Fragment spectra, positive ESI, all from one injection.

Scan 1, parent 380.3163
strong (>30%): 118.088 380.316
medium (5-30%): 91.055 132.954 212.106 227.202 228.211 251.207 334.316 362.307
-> Composition C23H42NO3+; not identified further. It comes off at 7.1 min.

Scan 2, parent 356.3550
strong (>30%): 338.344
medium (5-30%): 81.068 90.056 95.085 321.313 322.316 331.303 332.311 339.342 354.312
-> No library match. Formula: undetermined. Mass differences fit H2O to 338.344. Small ions: 95.085 C7H11+, 90.056 C3H8NO2+. It comes off at 7.1 min.

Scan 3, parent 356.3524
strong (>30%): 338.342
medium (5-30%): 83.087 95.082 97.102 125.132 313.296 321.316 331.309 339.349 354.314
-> Ion C22H46NO2+, likely [M+H]+ of C22H45NO2; structure open. Confidence 0.82. It comes off at 7.1 min.
Fragment ions: 97.102 C7H13+ | 321.316 C22H41O+ | 338.342 C22H44NO+

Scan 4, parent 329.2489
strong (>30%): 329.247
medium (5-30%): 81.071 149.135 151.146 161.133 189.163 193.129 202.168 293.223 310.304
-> Composition C22H33O2+; not identified further. A better scan would help confirm this. It comes off at 7.1 min.

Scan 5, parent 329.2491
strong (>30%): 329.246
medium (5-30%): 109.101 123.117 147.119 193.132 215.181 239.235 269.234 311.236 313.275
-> Composition C22H33O2+; not identified further. A better scan would help confirm this. It comes off at 7.2 min.

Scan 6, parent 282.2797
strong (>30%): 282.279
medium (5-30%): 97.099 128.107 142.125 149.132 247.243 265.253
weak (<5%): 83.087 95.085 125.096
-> Ion C18H36NO+, likely [M+H]+ of C18H35NO; structure open. It comes off at 7.2 min.

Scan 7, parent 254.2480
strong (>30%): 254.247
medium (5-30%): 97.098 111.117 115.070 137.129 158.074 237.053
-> Tentative composition C16H32NO+. This ion alone may not settle the call. It comes off at 7.2 min.

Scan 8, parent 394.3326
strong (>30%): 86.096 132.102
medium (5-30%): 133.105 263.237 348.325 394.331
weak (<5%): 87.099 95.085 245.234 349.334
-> Tentatively the lipid FA 18:2 amide of leucine (C24H43NO3, [M+H]+). Confidence 0.65. It comes off at 7.3 min.
Fragment ions: 86.096 C5H12N+ | 132.102 C6H14NO2+ | 263.237 C18H31O+ | 348.325 C23H42NO+ | 394.331 precursor

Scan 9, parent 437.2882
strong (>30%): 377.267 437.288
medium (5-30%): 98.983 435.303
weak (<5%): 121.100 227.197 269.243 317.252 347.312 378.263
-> Tentative composition C23H42NaO6+. A better scan would help confirm this. It comes off at 7.3 min.

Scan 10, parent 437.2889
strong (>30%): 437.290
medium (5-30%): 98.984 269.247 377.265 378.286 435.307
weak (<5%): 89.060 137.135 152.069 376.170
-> Tentative composition C23H42NaO6+. A better scan would help confirm this. Confidence 0.80. It comes off at 7.3 min.
Fragment ions: 269.247 C17H33O2+ | 377.265 C21H38NaO4+ | 437.290 precursor

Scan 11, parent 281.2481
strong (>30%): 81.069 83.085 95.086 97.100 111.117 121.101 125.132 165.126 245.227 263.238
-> Ion C18H33O2+, likely [M+H]+ of C18H32O2; structure open. Likely class: Fatty Acyls. Confidence 0.83. It comes off at 7.3 min.
Fragment ions: 81.069 C6H9+ | 83.085 C6H11+ | 95.086 C7H11+ | 97.100 C7H13+ | 111.117 C8H15+ | 121.101 C9H13+ | 125.132 C9H17+ | 245.227 C18H29+ | 263.238 C18H31O+

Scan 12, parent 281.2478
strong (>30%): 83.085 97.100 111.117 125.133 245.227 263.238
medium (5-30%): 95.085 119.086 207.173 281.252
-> Ion C18H33O2+, likely [M+H]+ of C18H32O2; structure open. Likely class: Fatty Acyls. Confidence 0.81. It comes off at 7.3 min.
Fragment ions: 83.085 C6H11+ | 95.085 C7H11+ | 97.100 C7H13+ | 111.117 C8H15+ | 119.086 C9H11+ | 125.133 C9H17+ | 245.227 C18H29+ | 263.238 C18H31O+

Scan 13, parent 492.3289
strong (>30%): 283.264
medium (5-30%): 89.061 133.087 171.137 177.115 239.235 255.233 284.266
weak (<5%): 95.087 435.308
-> Tentative composition C28H46NO6+. A better scan would help confirm this. Confidence 0.72. It comes off at 7.3 min.
Fragment ions: 255.233 C16H31O2+ | 283.264 C18H35O2+

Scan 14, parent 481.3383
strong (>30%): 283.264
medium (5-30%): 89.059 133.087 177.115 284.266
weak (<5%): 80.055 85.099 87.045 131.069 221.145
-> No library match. Formula: undetermined. Small ions: 133.087 C6H13O3+, 89.059 C4H9O2+. Possible markers: 133.087 (polyethylene glycol unit), 89.059 (polyethylene glycol unit). It comes off at 7.3 min.

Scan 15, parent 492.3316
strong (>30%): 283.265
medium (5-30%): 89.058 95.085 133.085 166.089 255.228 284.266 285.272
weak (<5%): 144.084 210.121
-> Tentative composition C28H46NO6+. A better scan would help confirm this. Confidence 0.84. It comes off at 7.4 min.
Fragment ions: 95.085 C7H11+ | 283.265 C18H35O2+

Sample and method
Sample origin: Homo sapiens
Acquired on: maXis impact HD
Study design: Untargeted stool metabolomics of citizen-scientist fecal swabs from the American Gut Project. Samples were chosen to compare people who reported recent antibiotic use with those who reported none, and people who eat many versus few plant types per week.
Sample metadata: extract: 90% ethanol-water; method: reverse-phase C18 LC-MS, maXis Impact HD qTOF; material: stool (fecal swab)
Title: American Gut Phase 1 - Metabolomics
MassIVE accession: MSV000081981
